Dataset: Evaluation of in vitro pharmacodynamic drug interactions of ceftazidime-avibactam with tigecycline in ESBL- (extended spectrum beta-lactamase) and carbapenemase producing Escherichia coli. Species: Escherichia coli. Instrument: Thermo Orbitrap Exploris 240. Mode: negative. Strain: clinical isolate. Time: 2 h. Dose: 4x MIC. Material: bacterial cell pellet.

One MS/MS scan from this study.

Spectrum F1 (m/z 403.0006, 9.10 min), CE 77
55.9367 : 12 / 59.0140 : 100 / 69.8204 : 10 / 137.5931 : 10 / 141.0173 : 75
Reads as salt cluster ion (C10H15O10Na3K-).
